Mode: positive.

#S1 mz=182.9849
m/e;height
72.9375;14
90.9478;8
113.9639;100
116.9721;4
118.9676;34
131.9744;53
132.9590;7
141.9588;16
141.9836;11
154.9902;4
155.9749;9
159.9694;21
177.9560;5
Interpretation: Reads as inorganic or metal-containing ion. tR 299 s.

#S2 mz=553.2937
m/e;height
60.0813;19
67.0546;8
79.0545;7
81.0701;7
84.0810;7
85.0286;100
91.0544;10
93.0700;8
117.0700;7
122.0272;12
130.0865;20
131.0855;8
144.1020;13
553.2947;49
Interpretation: By mass alone: 144.1020 C7H14NO2+, 131.0855 C10H11+, 130.0865 C6H12NO2+, 93.0700 C7H9+, 91.0544 C7H7+, 85.0286 C4H5O2+, 67.0546 C5H7+, 60.0813 C3H10N+. Commonly read as 85.0286 (the acylcarnitine marker), though other structures fit. Formula candidates: C28H45N2O7S+ 0.43. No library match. tR 278 s.

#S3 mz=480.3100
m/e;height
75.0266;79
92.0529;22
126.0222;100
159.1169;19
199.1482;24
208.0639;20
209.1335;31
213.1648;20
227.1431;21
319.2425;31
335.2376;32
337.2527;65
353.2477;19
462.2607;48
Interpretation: By mass alone: 159.1169 C12H15+. Formula: undetermined. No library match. tR 287 s.

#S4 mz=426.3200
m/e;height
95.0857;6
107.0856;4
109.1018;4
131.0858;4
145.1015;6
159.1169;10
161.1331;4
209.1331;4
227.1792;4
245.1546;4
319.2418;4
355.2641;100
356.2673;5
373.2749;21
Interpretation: [M+NH4]+ of C24H40O5; best candidate, uncertain: Muricholic acid, CC(CCC(=O)O)C1CCC2C3C(O)C(O)C4CC(O)CCC4(C)C3CCC12C. Class: Steroids and steroid derivatives. tR 295 s.
Candidates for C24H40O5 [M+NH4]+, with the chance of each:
Muricholic acid, CC(CCC(=O)O)C1CCC2C3C(O)C(O)C4CC(O)CCC4(C)C3CCC12C: 69%
CC(CCC(=O)O)C1CCC2C3C(O)CC4CC(O)CCC4(C)C3C(O)CC12C: 5%
something else: 26%

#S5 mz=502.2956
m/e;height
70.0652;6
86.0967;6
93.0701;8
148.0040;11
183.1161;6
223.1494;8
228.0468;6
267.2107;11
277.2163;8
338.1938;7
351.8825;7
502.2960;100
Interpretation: Tentative composition C32H40NO4+. This scan alone may not settle the call. tR 283 s.

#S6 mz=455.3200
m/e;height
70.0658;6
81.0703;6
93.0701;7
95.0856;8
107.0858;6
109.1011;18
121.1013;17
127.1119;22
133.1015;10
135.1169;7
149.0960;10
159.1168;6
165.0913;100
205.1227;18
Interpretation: By mass alone: 135.1169 C10H15+, 133.1015 C10H13+, 127.1119 C8H15O+, 121.1013 C9H13+, 109.1011 C8H13+, 95.0856 C7H11+, 93.0701 C7H9+, 70.0658 C4H8N+. Formula: undetermined. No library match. tR 291 s.

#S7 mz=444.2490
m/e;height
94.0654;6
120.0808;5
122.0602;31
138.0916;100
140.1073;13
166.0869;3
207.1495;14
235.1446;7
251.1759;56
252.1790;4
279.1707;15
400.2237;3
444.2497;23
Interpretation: Formula candidates: C24H34N3O5+ 0.74. If right, neutral C24H33N3O5, [M+H]+. Assuming C24H34N3O5+: peaks explained: 251.1759 C14H23N2O2+, 138.0916 C8H12NO+. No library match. tR 281 s.

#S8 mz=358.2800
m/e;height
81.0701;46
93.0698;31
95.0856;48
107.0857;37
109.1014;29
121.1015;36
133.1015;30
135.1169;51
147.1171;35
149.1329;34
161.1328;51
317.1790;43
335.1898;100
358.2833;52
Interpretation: By mass alone: 149.1329 C11H17+, 147.1171 C11H15+, 135.1169 C10H15+, 121.1015 C9H13+, 107.0857 C8H11+, 95.0856 C7H11+, 93.0698 C7H9+, 81.0701 C6H9+. Formula: undetermined. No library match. tR 297 s.

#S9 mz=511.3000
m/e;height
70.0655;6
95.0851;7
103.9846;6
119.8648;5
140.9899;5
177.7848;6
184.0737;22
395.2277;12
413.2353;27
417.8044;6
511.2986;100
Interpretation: By mass alone: 95.0851 C7H11+, 70.0655 C4H8N+. Commonly read as 70.0655 (proline immonium), though other structures fit. Formula: undetermined. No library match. tR 299 s.

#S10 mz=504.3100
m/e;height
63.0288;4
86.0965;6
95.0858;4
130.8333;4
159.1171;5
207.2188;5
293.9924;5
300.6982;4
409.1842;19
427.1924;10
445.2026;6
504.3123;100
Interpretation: By mass alone: 159.1171 C12H15+, 95.0858 C7H11+, 86.0965 C5H12N+. Commonly read as 86.0965 (leucine or isoleucine immonium), though other structures fit. Formula: undetermined. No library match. tR 282 s.

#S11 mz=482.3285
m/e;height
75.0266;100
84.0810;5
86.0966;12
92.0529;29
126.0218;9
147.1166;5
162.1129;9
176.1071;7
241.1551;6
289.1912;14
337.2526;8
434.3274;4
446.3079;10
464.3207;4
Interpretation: Fragments: 446.3079 C27H44NO2S+, 92.0529 C3H10NS+, 86.0966 C5H12N+, 75.0266 C3H7S+. [M+H]+ of C27H47NO4S; best candidate, uncertain: CSCCNC(=O)CCC(C)C1CCC2C3C(O)C(O)C4CC(O)CCC4(C)C3CCC12C. Class: Steroids and steroid derivatives. tR 289 s.
Candidates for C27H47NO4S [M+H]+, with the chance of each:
CSCCNC(=O)CCC(C)C1CCC2C3C(O)C(O)C4CC(O)CCC4(C)C3CCC12C: 66%
CSCCNC(=O)CCC(C)C1CCC2C3C(O)CC4CC(O)CCC4(C)C3CC(O)C12C: 6%
something else: 28%

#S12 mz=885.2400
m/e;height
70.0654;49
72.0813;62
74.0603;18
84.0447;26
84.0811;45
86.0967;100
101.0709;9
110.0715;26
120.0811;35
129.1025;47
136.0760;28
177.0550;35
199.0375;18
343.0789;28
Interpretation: By mass alone: 136.0760 C8H10NO+, 129.1025 C6H13N2O+, 120.0811 C8H10N+, 86.0967 C5H12N+, 84.0811 C5H10N+, 84.0447 C4H6NO+, 72.0813 C4H10N+, 70.0654 C4H8N+. Commonly read as 136.0760 (tyrosine immonium), 120.0811 (phenylalanine immonium), 86.0967 (leucine or isoleucine immonium), though other structures fit. Formula: undetermined. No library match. tR 286 s.

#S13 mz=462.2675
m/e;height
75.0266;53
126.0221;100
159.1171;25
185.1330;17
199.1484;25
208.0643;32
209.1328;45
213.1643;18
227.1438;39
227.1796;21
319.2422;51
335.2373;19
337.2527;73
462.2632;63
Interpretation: Formula candidates: C26H40NO4S+ 0.83. If right, neutral C26H39NO4S, [M+H]+. Assuming C26H40NO4S+: peaks explained: 337.2527 C24H33O+, 126.0221 C2H8NO3S+. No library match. tR 285 s.

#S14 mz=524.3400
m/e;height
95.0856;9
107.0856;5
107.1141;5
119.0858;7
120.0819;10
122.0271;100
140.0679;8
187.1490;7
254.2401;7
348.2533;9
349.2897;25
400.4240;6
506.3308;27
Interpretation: Mass differences fit H2O to 506.3308. Main product ions: 506.3308 C29H48NO4S+, 122.0271 C3H8NO2S+. Likely formula C29H49NO5S ([M+H]+, ion C29H50NO5S+). tR 289 s.
Candidates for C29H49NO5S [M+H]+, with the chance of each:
CCC1C(O)C2C3CCC(C(C)CCC(=O)NC(CS)C(=O)O)C3(C)CCC2C2(C)CCC(O)CC12 (in silico): 14%
something else: 86%

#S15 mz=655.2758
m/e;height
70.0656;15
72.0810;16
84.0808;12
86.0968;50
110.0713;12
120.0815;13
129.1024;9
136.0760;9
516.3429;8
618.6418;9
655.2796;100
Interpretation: Tentative composition C36H39N4O8+. This scan alone may not settle the call. tR 292 s.

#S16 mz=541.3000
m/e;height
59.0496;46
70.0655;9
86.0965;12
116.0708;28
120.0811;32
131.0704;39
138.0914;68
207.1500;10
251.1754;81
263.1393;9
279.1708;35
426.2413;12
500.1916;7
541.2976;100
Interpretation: By mass alone: 138.0914 C8H12NO+, 131.0704 C6H11O3+, 120.0811 C8H10N+, 116.0708 C5H10NO2+, 86.0965 C5H12N+, 70.0655 C4H8N+, 59.0496 C3H7O+. Commonly read as 120.0811 (phenylalanine immonium), 86.0965 (leucine or isoleucine immonium), though other structures fit. Formula: undetermined. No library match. tR 276 s.

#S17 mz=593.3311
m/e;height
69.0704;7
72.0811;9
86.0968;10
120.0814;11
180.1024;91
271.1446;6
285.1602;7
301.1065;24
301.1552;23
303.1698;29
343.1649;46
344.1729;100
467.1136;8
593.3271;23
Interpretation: By mass alone: 120.0814 C8H10N+, 86.0968 C5H12N+, 72.0811 C4H10N+, 69.0704 C5H9+. Formula: undetermined. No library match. tR 291 s.

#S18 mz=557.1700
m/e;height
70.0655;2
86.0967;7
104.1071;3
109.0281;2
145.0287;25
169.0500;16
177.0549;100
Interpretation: By mass alone: 86.0967 C5H12N+. Formula candidates: C34H25N2O6+ 0.16. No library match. tR 285 s.

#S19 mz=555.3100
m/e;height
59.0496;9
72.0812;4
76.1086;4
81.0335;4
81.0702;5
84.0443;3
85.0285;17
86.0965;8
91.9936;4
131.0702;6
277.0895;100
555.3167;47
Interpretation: Formula candidates: C28H47N2O7S+ 0.77. Assuming C28H47N2O7S+: fragment formulas: 277.0895 C15H17O3S+, 131.0702 C6H11O3+, 86.0965 C5H12N+, 85.0285 C4H5O2+, 81.0702 C6H9+, 59.0496 C3H7O+. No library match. tR 290 s.

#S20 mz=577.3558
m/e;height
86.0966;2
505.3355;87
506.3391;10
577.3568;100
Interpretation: [M+Na]+ of C27H54O11; best candidate, uncertain: CCCCCCCCOCCOCCOCCOCCOCCOCCOCCOCCOCCC(=O)O. tR 294 s.
Candidates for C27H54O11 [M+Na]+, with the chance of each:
CCCCCCCCOCCOCCOCCOCCOCCOCCOCCOCCOCCC(=O)O: 51%
something else: 49%

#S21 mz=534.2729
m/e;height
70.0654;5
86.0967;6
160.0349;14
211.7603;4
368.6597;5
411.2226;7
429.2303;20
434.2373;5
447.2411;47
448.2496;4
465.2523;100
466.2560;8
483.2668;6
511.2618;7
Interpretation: By mass alone: 86.0967 C5H12N+, 70.0654 C4H8N+. Formula candidates: C25H44NO9S+ 0.27. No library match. tR 278 s.

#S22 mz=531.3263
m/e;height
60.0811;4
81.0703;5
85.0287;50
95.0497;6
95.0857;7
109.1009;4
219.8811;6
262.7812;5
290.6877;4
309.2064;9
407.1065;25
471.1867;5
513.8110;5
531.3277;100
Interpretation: By mass alone: 109.1009 C8H13+, 95.0857 C7H11+, 95.0497 C6H7O+, 85.0287 C4H5O2+, 81.0703 C6H9+, 60.0811 C3H10N+. Commonly read as 85.0287 (the acylcarnitine marker), though other structures fit. Formula: undetermined. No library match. tR 294 s.

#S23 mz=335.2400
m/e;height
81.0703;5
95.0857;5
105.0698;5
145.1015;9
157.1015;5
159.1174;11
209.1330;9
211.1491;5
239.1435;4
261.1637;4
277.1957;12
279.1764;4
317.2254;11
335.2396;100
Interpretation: By mass alone: 159.1174 C12H15+, 145.1015 C11H13+, 105.0698 C8H9+, 95.0857 C7H11+, 81.0703 C6H9+. Formula: undetermined. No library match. tR 287 s.

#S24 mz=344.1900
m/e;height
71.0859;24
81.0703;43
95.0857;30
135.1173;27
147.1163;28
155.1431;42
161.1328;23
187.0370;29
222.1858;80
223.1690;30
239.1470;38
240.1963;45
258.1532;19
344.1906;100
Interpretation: Assigned ions: 240.1963 C14H26NO2+, 222.1858 C14H24NO+, 155.1431 C10H19O+, 81.0703 C6H9+. Likely formula C17H29NO4S ([M+H]+, ion C17H30NO4S+). Class: Carboxylic acids and derivatives. tR 285 s.

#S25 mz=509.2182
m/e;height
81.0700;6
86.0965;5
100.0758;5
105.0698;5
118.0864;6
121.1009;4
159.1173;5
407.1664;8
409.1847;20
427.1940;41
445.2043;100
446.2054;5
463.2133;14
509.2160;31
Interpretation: Mass differences fit CH2O2 to 463.2133, CH2O2 + H2O to 445.2043. By mass alone: 159.1173 C12H15+, 118.0864 C5H12NO2+, 100.0758 C5H10NO+, 86.0965 C5H12N+, 81.0700 C6H9+. Formula: undetermined. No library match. tR 277 s.

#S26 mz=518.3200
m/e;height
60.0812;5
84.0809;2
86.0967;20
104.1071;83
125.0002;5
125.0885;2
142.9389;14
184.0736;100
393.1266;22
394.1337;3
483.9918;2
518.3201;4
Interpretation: By mass alone: 104.1071 C5H14NO+, 86.0967 C5H12N+. Commonly read as 104.1071 (choline), though other structures fit. Formula candidates: C24H50NNaO7P+ 0.41. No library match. tR 298 s.

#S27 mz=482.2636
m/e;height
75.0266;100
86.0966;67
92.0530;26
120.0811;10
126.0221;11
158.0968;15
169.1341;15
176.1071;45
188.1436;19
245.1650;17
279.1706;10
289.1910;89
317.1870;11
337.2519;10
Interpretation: By mass alone: 169.1341 C9H17N2O+, 158.0968 C11H12N+, 120.0811 C8H10N+, 86.0966 C5H12N+. Commonly read as 86.0966 (leucine or isoleucine immonium), though other structures fit. Formula: undetermined. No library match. tR 288 s.

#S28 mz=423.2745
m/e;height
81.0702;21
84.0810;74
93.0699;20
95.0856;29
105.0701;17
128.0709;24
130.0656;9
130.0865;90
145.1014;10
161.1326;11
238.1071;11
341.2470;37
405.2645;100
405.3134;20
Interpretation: Mass differences fit H2O to 405.2645. Formula candidates: C25H35N4O2+ 0.64. If right, neutral C25H34N4O2, [M+H]+. Assuming C25H35N4O2+: main product ions: 405.2645 C25H33N4O+, 130.0865 C6H12NO2+. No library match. tR 290 s.

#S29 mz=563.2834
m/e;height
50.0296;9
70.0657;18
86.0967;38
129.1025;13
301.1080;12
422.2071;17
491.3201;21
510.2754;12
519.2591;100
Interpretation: Tentative composition C29H40N4NaO6+. This ion alone may not settle the call. tR 281 s.

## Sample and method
Species: Mus musculus
Instrument: Q Exactive
Run details: extract: methanol-water (1:1); method: reverse phase C18, positive ESI, Q Exactive
Data set: ABX 3D Mouse Plates 1-16
